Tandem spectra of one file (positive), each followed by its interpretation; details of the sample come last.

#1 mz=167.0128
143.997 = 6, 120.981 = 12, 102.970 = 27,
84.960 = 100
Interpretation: Reads as inorganic or metal-containing ion. Observed at 6.3 min.

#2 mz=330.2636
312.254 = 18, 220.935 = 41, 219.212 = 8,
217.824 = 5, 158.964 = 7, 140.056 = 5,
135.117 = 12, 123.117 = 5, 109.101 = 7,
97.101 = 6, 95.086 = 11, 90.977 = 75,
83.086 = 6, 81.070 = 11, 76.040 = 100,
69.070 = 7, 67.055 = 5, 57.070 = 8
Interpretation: [M+H]+ of C18H35NO4; a weak lead is 3-hydroxyhexadecanoyl glycine, CCCCCCCCCCCCCC(O)CC(=O)NCC(=O)O or something close to it. Observed at 6.5 min.
Ranked candidates for C18H35NO4 [M+H]+: 3-hydroxyhexadecanoyl glycine, CCCCCCCCCCCCCC(O)CC(=O)NCC(=O)O: 0.69 | not listed: 0.31
Annotated peaks: 57.070 = C4H9+ | 67.055 = C5H7+ | 69.070 = C5H9+ | 76.040 = C2H6NO2+ | 81.070 = C6H9+ | 83.086 = C6H11+ | 95.086 = C7H11+ | 97.101 = C7H13+ | 109.101 = C8H13+ | 123.117 = C9H15+ | 135.117 = C10H15+ (loss of C8H21NO4) | 219.212 = C16H27+ (loss of C2H9NO4) | 312.254 = C18H34NO3+ (loss of H2O)

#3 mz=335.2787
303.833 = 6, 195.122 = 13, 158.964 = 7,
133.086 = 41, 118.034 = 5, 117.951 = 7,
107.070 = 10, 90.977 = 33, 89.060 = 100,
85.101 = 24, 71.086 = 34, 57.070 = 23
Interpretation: [M+H]+ of C18H38O5; a weak lead is 2-[2-[2-(2-decoxyethoxy)ethoxy]ethoxy]ethanol, CCCCCCCCCCOCCOCCOCCOCCO or something close to it. Observed at 6.3 min.
Ranked candidates for C18H38O5 [M+H]+: 2-[2-[2-(2-decoxyethoxy)ethoxy]ethoxy]ethanol, CCCCCCCCCCOCCOCCOCCOCCO: 0.68 | not listed: 0.32
Annotated peaks: 57.070 = C4H9+ | 71.086 = C5H11+ | 85.101 = C6H13+ | 107.070 = C4H11O3+ | 195.122 = C8H19O5+ (loss of C10H20)

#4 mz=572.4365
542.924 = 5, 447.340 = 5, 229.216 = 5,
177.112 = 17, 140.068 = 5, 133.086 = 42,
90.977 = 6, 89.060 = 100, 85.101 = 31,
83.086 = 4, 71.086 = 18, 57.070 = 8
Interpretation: [M+NH4]+ of C28H58O10; a weak lead is CCCCCCCCCCOCCOCCOCCOCCOCCOCCOCCOCCOCCO or something close to it. Likely class: Organooxygen compounds. Observed at 6.3 min.
Ranked candidates for C28H58O10 [M+NH4]+: CCCCCCCCCCOCCOCCOCCOCCOCCOCCOCCOCCOCCO: 0.52 | CC(C)CCCCCCCOCCOCCOCCOCCOCCOCCOCCOCCOCCO: 0.04 | not listed: 0.44
Annotated peaks: 57.070 = C4H9+ | 71.086 = C5H11+ | 83.086 = C6H11+ | 85.101 = C6H13+ | 89.060 = C4H9O2+ | 133.086 = C6H13O3+ | 177.112 = C8H17O4+ | 229.216 = C14H29O2+

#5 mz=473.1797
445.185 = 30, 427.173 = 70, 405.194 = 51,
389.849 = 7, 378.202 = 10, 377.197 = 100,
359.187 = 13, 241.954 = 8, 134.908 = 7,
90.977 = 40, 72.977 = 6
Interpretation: Neutral losses: CO to 445.185, CH2O2 to 427.173. Formula: undetermined. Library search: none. Observed at 6.4 min.

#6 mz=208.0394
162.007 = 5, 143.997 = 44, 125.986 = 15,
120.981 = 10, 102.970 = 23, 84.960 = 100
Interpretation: Likely calcium adduct ion: CaC7H10N3O2+. Observed at 6.5 min.

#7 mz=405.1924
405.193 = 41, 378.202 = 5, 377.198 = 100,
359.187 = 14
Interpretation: Best ion formula, uncertain: C23H25N4O3+. This scan alone may not settle the call. Observed at 6.4 min.
Annotated peaks: 359.187 = C22H23N4O+ (loss of CH2O2) | 377.198 = C22H25N4O2+ (loss of CO) | 405.193 = C23H25N4O3+ precursor

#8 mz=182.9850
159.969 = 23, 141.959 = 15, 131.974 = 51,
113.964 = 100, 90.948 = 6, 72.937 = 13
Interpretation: Reads as inorganic or metal-containing ion. Observed at 6.1 min.

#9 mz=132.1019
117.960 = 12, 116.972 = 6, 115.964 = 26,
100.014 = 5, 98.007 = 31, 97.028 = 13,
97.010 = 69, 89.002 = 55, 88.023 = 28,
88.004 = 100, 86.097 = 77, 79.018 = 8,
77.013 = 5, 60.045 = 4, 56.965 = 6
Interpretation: Ion formula C6H14NO2+; adduct and structure open. Much of the strong signal is not assigned to this ion. Observed at 6.3 min.

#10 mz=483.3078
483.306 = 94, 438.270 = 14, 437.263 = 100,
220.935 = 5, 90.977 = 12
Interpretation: Ion formula C28H44NaO5+; adduct and structure open. Another ion of the same compound would help confirm this. Observed at 6.2 min.

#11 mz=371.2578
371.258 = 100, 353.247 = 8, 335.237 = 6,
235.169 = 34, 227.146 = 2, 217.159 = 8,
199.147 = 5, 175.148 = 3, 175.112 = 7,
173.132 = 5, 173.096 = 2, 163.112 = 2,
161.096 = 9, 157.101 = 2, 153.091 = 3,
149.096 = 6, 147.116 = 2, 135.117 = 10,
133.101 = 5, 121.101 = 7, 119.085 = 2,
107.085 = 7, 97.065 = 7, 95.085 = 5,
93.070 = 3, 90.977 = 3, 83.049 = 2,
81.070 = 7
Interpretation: Likely 3-oxochola-4,6-dien-24-oate, CC(CCC(=O)O)C1CCC2C3C=CC4=CC(=O)CCC4(C)C3CCC12C (C24H34O3, [M+H]+). Observed at 6.2 min.
Ranked candidates for C24H34O3 [M+H]+: 3-oxochola-4,6-dien-24-oate, CC(CCC(=O)O)C1CCC2C3C=CC4=CC(=O)CCC4(C)C3CCC12C: 0.85 | C=CCC1CC2=CC(=O)CCC2(C)C2CCC3(C)C(CC(=O)O)CCC3C12: 0.03 | not listed: 0.12
Annotated peaks: 81.070 = C6H9+ | 83.049 = C5H7O+ | 93.070 = C7H9+ | 95.085 = C7H11+ | 97.065 = C6H9O+ | 107.085 = C8H11+ | 119.085 = C9H11+ | 121.101 = C9H13+ | 133.101 = C10H13+ | 135.117 = C10H15+ | 147.116 = C11H15+ | 149.096 = C10H13O+ | 153.091 = C9H13O2+ | 157.101 = C12H13+ | 161.096 = C11H13O+ | 163.112 = C11H15O+ | 173.096 = C12H13O+ (loss of C12H22O2) | 173.132 = C13H17+ (loss of C11H18O3) | 175.112 = C12H15O+ (loss of C12H20O2) | 175.148 = C13H19+ (loss of C11H16O3) | 199.147 = C15H19+ (loss of C9H16O3) | 217.159 = C15H21O+ (loss of C9H14O2) | 235.169 = C15H23O2+ (loss of C9H12O) | 335.237 = C24H31O+ (loss of 2 H2O) | 353.247 = C24H33O2+ (loss of H2O) | 371.258 = C24H35O3+ precursor

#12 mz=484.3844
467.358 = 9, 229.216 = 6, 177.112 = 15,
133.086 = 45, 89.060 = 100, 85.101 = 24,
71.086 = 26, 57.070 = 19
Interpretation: [M+NH4]+ of C24H50O8; a weak lead is CCCCCCCCCCOCCOCCOCCOCCOCCOCCOCCO or something close to it. Observed at 6.3 min.
Ranked candidates for C24H50O8 [M+NH4]+: CCCCCCCCCCOCCOCCOCCOCCOCCOCCOCCO: 0.68 | not listed: 0.32
Annotated peaks: 57.070 = C4H9+ | 71.086 = C5H11+ | 85.101 = C6H13+ | 89.060 = C4H9O2+ | 133.086 = C6H13O3+ | 177.112 = C8H17O4+ | 229.216 = C14H29O2+ | 467.358 = C24H51O8+ (loss of NH3)

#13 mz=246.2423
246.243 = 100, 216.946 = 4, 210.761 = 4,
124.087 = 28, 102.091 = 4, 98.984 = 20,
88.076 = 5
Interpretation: Best ion formula, uncertain: C14H32NO2+. This scan alone may not settle the call. Observed at 6.2 min.

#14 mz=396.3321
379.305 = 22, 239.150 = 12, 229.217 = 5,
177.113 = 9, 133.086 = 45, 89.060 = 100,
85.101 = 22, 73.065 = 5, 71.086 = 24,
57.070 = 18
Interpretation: [M+NH4]+ of C20H42O6; a weak lead is 2-[2-[2-[2-(2-decoxyethoxy)ethoxy]ethoxy]ethoxy]ethanol, CCCCCCCCCCOCCOCCOCCOCCOCCO or something close to it. Observed at 6.3 min.
Ranked candidates for C20H42O6 [M+NH4]+: 2-[2-[2-[2-(2-decoxyethoxy)ethoxy]ethoxy]ethoxy]ethanol, CCCCCCCCCCOCCOCCOCCOCCOCCO: 0.53 | CCCCC(C)CCCCOCCOCCOCCOCCOCCO: 0.06 | CCCCCCC(C)CCOCCOCCOCCOCCOCCO: 0.05 | CC(C)CCCCCCCOCCOCCOCCOCCOCCO: 0.04 | CCCCCC(C)CCCOCCOCCOCCOCCOCCO: 0.04 | not listed: 0.28
Annotated peaks: 57.070 = C4H9+ | 71.086 = C5H11+ | 73.065 = C4H9O+ | 85.101 = C6H13+ | 89.060 = C4H9O2+ | 133.086 = C6H13O3+ | 177.113 = C8H17O4+ | 239.150 = C10H23O6+ (loss of C10H23N) | 379.305 = C20H43O6+ (loss of NH3)

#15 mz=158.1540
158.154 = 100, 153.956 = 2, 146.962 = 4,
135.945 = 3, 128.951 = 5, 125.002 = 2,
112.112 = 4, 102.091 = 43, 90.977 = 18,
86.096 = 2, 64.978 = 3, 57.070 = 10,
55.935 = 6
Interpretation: C9H20NO+; most likely C9H19NO as [M+H]+. No structure assigned. Observed at 6.4 min.
Ranked candidates for C9H19NO [M+H]+: 3-methyl-N-(2-methylpropyl)butanamide, CC(C)CNC(=O)CC(C)C: 0.06 | N-(2-methylpropyl)pentanamide, CCCCC(=O)NCC(C)C: 0.06 | N,N-dibutylformamide, CCCCN(C=O)CCCC: 0.05 | not listed: 0.83
Annotated peaks: 57.070 = C4H9+ (loss of C5H11NO) | 86.096 = C5H12N+ (loss of C4H8O) | 102.091 = C5H12NO+ (loss of C4H8) | 112.112 = C7H14N+ (loss of C2H6O) | 158.154 = C9H20NO+ precursor

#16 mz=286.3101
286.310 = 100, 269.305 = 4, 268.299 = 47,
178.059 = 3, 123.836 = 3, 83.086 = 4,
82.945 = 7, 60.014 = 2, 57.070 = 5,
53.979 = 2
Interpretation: [M+H]+ of C18H39NO; a weak lead is 1-aminooctadecan-4-ol, CCCCCCCCCCCCCCC(O)CCCN or something close to it. Observed at 6.4 min.
Annotated peaks: 57.070 = C4H9+ | 83.086 = C6H11+ | 268.299 = C18H38N+ (loss of H2O) | 286.310 = C18H40NO+ precursor

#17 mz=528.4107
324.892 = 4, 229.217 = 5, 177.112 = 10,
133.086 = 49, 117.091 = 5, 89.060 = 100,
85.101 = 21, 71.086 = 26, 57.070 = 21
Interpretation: [M+NH4]+ of C26H54O9; probably CCCCCCCCCCOCCOCCOCCOCCOCCOCCOCCOCCO or a near isomer. Observed at 6.3 min.
Ranked candidates for C26H54O9 [M+NH4]+: CCCCCCCCCCOCCOCCOCCOCCOCCOCCOCCOCCO: 0.71 | not listed: 0.29
Annotated peaks: 57.070 = C4H9+ | 71.086 = C5H11+ | 85.101 = C6H13+ | 89.060 = C4H9O2+ | 117.091 = C6H13O2+ | 133.086 = C6H13O3+ | 177.112 = C8H17O4+ | 229.217 = C14H29O2+

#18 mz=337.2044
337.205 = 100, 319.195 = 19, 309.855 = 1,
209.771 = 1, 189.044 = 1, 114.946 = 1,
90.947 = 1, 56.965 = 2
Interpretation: Neutral losses: H2O to 319.195. Candidate ion formulas, none certain: C19H30ClN2O+ (41% of fragment height). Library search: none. Observed at 6.4 min.

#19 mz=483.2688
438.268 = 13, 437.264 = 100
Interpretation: Best ion formula, uncertain: C22H44O9P+. This scan alone may not settle the call. Observed at 6.1 min.
